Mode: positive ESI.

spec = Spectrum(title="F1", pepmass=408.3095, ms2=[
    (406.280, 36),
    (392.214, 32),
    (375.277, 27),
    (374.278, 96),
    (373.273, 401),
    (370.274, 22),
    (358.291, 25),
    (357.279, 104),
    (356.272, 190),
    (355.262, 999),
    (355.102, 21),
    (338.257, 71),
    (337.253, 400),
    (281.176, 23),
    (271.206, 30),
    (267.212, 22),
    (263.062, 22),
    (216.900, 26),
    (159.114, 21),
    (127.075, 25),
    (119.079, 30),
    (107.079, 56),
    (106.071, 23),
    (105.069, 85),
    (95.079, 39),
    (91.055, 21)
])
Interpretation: [M+NH4]+ of C24H38O4; best candidate, uncertain: 3a,7k-chenodeoxy-cholic-acid, CC(CCC(=O)O)C1CCC2C3C(=O)CC4CC(O)CCC4(C)C3CCC12C. It comes off at 1233 s.
Assigned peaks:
  105.069: C8H9+
  337.253: C24H33O+ (loss of H9NO3)
  355.262: C24H35O2+ (loss of 2 H2O + NH3)
  373.273: C24H37O3+ (loss of H2O + NH3)
Structure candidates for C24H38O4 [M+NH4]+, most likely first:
  3a,7k-chenodeoxy-cholic-acid, CC(CCC(=O)O)C1CCC2C3C(=O)CC4CC(O)CCC4(C)C3CCC12C 59%
  12alpha-hydroxy-3-oxo-5beta-cholan-24-oate, CC(CCC(=O)O)C1CCC2C3CCC4CC(=O)CCC4(C)C3CC(O)C12C 17%
  CC(CCC(=O)O)C1CCC2C3CC(=O)C4CC(O)CCC4(C)C3CCC12C 5%
  not listed 19%

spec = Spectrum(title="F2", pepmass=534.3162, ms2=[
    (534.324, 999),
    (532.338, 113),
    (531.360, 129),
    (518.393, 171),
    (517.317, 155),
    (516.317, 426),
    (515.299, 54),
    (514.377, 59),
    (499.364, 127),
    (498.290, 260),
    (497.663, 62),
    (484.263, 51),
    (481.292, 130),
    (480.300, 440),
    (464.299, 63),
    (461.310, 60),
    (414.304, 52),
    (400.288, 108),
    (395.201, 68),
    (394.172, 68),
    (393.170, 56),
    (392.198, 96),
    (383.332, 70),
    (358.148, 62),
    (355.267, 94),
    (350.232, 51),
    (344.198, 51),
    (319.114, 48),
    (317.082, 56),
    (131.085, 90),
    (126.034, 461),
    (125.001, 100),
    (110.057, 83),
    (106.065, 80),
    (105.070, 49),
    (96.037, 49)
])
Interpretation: Mass differences fit 2 H2O to 498.290. Low-mass fragments fit 131.085 C10H11+. It comes off at 1234 s.

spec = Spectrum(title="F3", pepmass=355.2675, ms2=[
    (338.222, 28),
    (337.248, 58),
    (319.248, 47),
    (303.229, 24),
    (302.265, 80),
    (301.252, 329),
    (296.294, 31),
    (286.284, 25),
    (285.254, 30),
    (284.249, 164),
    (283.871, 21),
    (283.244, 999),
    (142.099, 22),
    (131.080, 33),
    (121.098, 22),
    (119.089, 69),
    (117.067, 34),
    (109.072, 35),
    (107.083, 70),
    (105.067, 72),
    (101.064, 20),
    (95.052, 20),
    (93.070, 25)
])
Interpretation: Formula candidates: C21H39O2S+ 0.22. It comes off at 1237 s.

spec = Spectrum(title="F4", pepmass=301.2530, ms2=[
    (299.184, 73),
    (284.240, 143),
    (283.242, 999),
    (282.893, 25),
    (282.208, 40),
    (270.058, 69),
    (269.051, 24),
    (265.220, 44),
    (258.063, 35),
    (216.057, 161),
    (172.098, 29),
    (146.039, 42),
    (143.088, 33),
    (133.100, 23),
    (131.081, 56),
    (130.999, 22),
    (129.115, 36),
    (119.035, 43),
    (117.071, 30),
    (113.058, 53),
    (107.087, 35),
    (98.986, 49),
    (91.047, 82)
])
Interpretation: Ion formula probably C21H33O+. It comes off at 1237 s.
Assigned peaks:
  283.242: C21H31+ (loss of H2O)
Structure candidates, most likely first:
  3alpha-hydroxy-5alpha-pregnan-20-one, CC(=O)C1CCC2C3CCC4CC(O)CCC4(C)C3CCC12C as [M+H-H2O]+ 30%
  5alpha-Pregn-2-en-20-one, CC(=O)C1CCC2C3CCC4CC=CCC4(C)C3CCC12C as [M+H]+ 14%
  C=CC1=CCC2C3CCC4CC(O)CCC4(C)C3CCC12C as [M+H]+ 6%
  not listed 50%

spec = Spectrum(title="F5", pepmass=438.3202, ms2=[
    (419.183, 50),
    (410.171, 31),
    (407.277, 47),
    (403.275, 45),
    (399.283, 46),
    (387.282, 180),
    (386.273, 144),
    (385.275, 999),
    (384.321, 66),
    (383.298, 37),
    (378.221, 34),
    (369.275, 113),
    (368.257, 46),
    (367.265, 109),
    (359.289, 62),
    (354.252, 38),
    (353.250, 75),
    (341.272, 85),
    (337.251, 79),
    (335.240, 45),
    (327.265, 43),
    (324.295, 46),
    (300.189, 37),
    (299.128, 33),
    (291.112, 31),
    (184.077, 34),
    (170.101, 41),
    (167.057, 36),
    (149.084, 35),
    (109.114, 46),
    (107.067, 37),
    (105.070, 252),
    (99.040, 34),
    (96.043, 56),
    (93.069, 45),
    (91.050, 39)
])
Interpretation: Ion formula probably C25H44NO5+. It comes off at 1238 s.
Assigned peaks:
  93.069: C7H9+
  96.043: C5H6NO+
  105.070: C8H9+
  327.265: C23H35O+
  337.251: C24H33O+
  353.250: C24H33O2+ (loss of CH11NO3)
  359.289: C24H39O2+ (loss of CH5NO3)
  367.265: C25H35O2+ (loss of H9NO3)
  368.257: C24H34NO2+ (loss of CH10O3)
  385.275: C25H37O3+ (loss of 2 H2O + NH3)
  407.277: C24H39O5+ (loss of CH5N)

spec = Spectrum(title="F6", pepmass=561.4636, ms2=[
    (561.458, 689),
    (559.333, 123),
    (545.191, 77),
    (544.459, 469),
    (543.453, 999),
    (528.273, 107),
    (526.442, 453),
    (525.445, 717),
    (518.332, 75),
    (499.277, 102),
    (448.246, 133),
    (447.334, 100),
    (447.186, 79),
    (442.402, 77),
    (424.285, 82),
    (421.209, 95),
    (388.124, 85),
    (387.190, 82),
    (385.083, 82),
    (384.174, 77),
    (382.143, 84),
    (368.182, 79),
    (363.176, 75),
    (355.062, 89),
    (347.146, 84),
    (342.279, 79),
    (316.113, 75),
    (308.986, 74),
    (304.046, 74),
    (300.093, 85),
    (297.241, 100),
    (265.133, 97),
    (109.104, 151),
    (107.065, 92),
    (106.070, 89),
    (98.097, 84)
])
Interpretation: Mass differences fit H2O to 543.453. Low-mass fragments fit 98.097 C6H12N+. It comes off at 1239 s.

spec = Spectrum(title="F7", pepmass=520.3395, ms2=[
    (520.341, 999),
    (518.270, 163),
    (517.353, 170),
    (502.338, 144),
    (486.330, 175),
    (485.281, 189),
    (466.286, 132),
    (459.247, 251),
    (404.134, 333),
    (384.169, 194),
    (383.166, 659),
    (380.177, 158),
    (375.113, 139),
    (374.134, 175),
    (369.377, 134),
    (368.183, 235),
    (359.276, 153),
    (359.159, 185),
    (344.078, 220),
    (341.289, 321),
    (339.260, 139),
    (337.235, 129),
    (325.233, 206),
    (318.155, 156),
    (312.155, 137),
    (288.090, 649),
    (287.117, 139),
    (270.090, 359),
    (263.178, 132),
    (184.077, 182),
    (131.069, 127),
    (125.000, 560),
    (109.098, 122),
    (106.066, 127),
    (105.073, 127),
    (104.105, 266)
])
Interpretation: Ion formula probably C26H51NO7P+. It comes off at 1241 s.

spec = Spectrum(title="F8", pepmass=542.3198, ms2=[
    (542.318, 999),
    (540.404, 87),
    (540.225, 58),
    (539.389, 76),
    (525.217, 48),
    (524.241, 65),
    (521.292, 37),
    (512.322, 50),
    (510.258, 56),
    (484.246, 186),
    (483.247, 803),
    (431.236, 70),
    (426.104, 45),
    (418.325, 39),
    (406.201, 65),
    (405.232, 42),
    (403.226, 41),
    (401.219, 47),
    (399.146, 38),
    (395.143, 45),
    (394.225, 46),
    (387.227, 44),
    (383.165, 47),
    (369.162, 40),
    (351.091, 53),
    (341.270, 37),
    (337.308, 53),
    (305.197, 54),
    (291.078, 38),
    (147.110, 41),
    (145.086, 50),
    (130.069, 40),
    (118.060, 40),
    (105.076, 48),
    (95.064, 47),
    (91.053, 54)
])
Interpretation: Tentatively the lipid LPC 18:2 (C26H50NO7P, [M+Na]+). Another ion of the same compound would help confirm this. It comes off at 1246 s.
Assigned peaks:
  145.086: C7H13O3+
  401.219: C24H34O3P+
  405.232: C18H39NaO6P+
  406.201: C18H33NO7P+
  418.325: C24H45NNaO3+
  483.247: C23H41NaO7P+ (loss of C3H9N)
  484.246: C22H40NNaO7P+ (loss of C4H10)
  542.318: C26H50NNaO7P+ precursor

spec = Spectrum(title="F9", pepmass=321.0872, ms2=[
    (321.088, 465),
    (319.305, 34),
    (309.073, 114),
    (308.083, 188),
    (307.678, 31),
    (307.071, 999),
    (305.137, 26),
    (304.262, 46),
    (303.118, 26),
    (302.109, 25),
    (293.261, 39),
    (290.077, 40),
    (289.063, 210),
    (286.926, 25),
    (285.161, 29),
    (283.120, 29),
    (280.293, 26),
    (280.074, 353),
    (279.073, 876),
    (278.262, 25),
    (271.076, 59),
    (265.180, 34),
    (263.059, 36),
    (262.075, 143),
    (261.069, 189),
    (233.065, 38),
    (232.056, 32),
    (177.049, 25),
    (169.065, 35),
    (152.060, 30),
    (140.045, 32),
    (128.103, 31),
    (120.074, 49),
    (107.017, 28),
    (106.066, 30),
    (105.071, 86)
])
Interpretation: Ion formula probably C18H13N2O4+. It comes off at 1246 s.
Assigned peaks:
  279.073: C16H11N2O3+ (loss of C2H2O)
  307.071: C17H11N2O4+ (loss of CH2)
  321.088: C18H13N2O4+ precursor

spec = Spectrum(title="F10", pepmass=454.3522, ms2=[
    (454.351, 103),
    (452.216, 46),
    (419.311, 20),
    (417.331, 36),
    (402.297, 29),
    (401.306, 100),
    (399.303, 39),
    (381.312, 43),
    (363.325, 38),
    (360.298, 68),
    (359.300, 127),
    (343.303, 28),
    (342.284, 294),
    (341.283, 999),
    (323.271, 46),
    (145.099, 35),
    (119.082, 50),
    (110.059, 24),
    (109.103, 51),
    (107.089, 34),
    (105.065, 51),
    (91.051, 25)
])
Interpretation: Ion formula probably C26H48NO5+. It comes off at 1248 s.
Assigned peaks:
  323.271: C24H35+
  341.283: C24H37O+
  401.306: C26H41O3+ (loss of 2 H2O + NH3)
  454.351: C26H48NO5+ precursor

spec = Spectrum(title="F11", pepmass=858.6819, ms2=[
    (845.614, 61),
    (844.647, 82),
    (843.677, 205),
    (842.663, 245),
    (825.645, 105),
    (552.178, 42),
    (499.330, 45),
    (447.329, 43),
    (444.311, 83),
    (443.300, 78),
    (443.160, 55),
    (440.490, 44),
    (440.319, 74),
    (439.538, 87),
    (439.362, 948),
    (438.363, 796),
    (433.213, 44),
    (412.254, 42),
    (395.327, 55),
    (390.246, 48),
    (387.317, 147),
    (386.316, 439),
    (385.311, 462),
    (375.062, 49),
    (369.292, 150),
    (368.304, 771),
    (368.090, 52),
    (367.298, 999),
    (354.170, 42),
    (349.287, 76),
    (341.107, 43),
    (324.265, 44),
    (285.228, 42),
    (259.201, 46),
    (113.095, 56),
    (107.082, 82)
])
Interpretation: Ion C52H92NO8+, likely [2M+NH4]+ of C26H44O4; structure open. Another ion of the same compound would help confirm this. It comes off at 1251 s.
Assigned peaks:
  113.095: C7H13O+
  324.265: C23H34N+
  349.287: C26H37+
  354.170: C21H24NO4+
  367.298: C26H39O+
  385.311: C26H41O2+
  390.246: C19H36NO7+
  395.327: C28H43O+
  440.319: C21H46NO8+
  443.300: C24H43O7+
  444.311: C27H42NO4+
  447.329: C24H47O7+

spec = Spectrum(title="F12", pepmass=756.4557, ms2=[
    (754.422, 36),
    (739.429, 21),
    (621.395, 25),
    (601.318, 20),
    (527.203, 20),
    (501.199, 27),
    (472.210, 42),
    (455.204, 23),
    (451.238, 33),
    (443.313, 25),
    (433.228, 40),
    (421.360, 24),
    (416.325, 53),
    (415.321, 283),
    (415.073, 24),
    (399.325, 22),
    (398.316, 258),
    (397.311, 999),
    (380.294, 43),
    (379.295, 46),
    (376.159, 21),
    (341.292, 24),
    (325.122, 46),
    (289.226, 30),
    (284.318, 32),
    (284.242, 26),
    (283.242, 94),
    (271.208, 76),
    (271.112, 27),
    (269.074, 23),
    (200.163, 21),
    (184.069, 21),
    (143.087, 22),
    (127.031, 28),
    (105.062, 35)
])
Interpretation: [M+NH4]+ of C39H62O13; a weak lead is Melongoside F, CC1CCC2(OC1)OC1CC3C4CC=C5CC(OC6OC(CO)C(O)C(O)C6OC6OC(CO)C(O)C(O)C6O)CCC5(C)C4CCC3(C)C1C2C or something close to it. Likely class: Steroids and steroid derivatives. It comes off at 1254 s.
Assigned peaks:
  283.242: C21H31+
  325.122: C23H17O2+
  379.295: C27H39O+
  380.294: C26H38NO+
  397.311: C27H41O2+
  415.321: C27H43O3+
Structure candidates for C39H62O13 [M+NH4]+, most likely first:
  Melongoside F, CC1CCC2(OC1)OC1CC3C4CC=C5CC(OC6OC(CO)C(O)C(O)C6OC6OC(CO)C(O)C(O)C6O)CCC5(C)C4CCC3(C)C1C2C 28%
  Funkioside C, CC1CCC2(OC1)OC1CC3C4CC=C5CC(OC6OC(CO)C(OC7OC(CO)C(O)C(O)C7O)C(O)C6O)CCC5(C)C4CCC3(C)C1C2C 25%
  CC1CCC2(OC1)OC1CC3C4CC=C5CC(OC6OC(CO)C(O)C(OC7OC(CO)C(O)C(O)C7O)C6O)CCC5(C)C4CCC3(C)C1C2C 18%
  not listed 29%

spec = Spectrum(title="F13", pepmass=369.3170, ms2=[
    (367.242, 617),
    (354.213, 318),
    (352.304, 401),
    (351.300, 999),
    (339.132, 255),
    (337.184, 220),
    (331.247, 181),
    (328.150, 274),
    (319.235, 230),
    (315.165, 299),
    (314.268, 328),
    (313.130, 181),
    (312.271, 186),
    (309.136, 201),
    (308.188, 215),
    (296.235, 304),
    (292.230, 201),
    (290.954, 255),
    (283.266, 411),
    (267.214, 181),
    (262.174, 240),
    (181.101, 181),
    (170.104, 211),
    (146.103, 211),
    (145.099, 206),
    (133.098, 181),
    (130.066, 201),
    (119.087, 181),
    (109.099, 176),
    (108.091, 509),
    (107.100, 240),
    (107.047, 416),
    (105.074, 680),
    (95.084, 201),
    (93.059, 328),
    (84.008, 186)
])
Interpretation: Ion formula probably C26H41O+. May be an in-source fragment. It comes off at 1258 s.

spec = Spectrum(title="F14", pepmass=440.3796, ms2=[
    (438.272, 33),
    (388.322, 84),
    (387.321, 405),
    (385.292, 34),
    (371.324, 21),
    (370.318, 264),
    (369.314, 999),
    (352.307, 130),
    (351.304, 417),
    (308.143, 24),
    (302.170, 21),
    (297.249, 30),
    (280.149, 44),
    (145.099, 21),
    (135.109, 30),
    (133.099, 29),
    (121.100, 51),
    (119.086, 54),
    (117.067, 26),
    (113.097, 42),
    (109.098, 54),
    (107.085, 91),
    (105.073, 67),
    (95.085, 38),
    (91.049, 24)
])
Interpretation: Ion formula probably C26H50NO4+. Likely class: Steroids and steroid derivatives. It comes off at 1259 s.
Assigned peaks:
  107.085: C8H11+
  113.097: C7H13O+
  119.086: C9H11+
  121.100: C9H13+
  351.304: C26H39+ (loss of H11NO4)
  369.314: C26H41O+ (loss of H9NO3)
  387.321: C26H43O2+ (loss of 2 H2O + NH3)
Structure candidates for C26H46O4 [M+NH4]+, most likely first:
  CC(CCC(C)(C)O)C1CCC2C3C(O)CC4CC(O)CCC4(C)C3CC(O)C12C 24%
  CCC(O)CCC(C)C1CCC2C3C(O)CC4CC(O)CCC4(C)C3CC(O)C12C 14%
  not listed 62%

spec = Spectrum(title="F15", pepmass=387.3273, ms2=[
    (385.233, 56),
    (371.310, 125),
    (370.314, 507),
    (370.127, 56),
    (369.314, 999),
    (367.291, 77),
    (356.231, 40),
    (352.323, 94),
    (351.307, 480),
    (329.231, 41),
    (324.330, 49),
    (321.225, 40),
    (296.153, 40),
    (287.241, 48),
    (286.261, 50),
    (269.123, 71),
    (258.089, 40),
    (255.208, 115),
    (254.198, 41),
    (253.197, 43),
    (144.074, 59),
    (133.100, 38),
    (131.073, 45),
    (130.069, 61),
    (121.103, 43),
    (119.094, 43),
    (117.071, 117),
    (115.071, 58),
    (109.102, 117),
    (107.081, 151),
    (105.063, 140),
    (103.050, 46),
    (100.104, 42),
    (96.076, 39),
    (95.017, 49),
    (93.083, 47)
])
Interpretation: Ion formula probably C26H43O2+. May be an in-source fragment. It comes off at 1260 s.

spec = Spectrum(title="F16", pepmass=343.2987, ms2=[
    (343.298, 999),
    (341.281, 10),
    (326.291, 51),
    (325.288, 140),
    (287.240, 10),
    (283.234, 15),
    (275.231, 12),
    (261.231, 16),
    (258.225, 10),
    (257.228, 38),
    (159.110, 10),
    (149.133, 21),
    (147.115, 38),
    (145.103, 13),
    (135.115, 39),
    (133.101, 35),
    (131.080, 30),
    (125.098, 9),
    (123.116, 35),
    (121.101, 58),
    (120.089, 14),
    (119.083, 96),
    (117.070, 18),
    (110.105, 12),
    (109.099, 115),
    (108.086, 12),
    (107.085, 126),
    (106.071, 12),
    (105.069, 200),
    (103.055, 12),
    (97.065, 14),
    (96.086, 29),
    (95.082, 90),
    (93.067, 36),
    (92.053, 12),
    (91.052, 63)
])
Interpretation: Ion formula probably C24H39O+. It comes off at 1266 s.
Assigned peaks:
  97.065: C6H9O+
  103.055: C8H7+
  105.069: C8H9+
  107.085: C8H11+
  117.070: C9H9+
  121.101: C9H13+
  123.116: C9H15+
  133.101: C10H13+
  135.115: C10H15+
  147.115: C11H15+
  149.133: C11H17+
  325.288: C24H37+ (loss of H2O)
  343.298: C24H39O+ precursor

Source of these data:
Sample origin: Bacillus tequilensis
Mass spectrometer: micrOTOF-Q II
Preparation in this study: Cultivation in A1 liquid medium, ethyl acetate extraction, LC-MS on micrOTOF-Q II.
Method: micrOTOF-Q II
Strain: BRB-191
Material: bacterial culture extract
Extract: ethyl acetate
Medium: A1 liquid medium
Project: Marine Bacteria from Sao / Brazil
Accession: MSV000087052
